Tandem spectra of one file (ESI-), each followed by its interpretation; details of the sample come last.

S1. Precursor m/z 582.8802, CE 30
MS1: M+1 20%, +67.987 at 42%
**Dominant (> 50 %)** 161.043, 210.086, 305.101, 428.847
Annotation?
Reads as inorganic or metal-containing ion. This scan alone may not settle the call. Observed at 32 s.

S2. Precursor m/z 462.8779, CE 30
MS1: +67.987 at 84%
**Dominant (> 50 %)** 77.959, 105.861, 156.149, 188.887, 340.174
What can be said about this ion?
Reads as inorganic or metal-containing ion. This scan alone may not settle the call. Observed at 33 s.

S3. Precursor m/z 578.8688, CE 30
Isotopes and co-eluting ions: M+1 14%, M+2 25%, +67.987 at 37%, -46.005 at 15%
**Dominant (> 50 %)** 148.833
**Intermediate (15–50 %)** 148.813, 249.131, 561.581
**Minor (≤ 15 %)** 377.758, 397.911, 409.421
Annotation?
Reads as inorganic or metal-containing ion. Observed at 33 s.

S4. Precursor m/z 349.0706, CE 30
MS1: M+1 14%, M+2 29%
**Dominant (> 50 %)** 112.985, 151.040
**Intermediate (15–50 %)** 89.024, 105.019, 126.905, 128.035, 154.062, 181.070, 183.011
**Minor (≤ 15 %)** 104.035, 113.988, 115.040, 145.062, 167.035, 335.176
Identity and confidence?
Tentative composition C14H18ClO8-. This scan alone may not settle the call. Observed at 43 s.

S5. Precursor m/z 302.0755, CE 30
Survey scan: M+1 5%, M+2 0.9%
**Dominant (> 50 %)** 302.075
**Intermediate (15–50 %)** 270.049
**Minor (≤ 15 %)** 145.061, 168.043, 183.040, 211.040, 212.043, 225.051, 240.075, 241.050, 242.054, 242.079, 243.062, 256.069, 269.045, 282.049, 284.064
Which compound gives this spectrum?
Composition C16H13O6-; not identified further. What was isolated is the M+1 isotope of that ion. Observed at 44 s.

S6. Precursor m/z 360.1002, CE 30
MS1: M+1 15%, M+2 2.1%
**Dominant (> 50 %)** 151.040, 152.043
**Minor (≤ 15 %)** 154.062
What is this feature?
Composition C15H19O10-; not identified further. What was isolated is the M+1 isotope of that ion. Observed at 46 s.

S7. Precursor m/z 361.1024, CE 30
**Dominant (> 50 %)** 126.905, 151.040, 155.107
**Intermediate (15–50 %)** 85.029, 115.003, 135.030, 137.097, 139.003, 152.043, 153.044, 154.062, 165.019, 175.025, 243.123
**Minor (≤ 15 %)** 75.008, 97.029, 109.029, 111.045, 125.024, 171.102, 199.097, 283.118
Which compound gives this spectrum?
Unknown. The spectrum may be mixed. Observed at 46 s.

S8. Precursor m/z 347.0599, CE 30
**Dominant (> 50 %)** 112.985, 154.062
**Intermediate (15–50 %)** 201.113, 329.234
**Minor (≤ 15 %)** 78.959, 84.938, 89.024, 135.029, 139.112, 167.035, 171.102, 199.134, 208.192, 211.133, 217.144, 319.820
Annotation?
Tentative composition C11H14F3O9-. Another ion of the same compound would help confirm this. The spectrum may be mixed. Observed at 47 s.
Peak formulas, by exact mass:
- m/z 89.024 C3H5O3-
- m/z 112.985 C2F3O2-
- m/z 135.029 C4H7O5-
- m/z 167.035 C8H7O4-

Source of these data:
Species: Helicoverpa armigera
Mass spectrometer: Thermo Fusion Tribrid Orbitrap
Study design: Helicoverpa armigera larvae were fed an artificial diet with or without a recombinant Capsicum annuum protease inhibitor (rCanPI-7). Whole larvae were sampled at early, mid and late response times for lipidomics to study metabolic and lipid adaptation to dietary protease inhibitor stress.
Treatment: artificial diet (control)
Method: negative mode
Medium: artificial diet
Material: whole larvae
Time: early response (0.5-6 h)
Data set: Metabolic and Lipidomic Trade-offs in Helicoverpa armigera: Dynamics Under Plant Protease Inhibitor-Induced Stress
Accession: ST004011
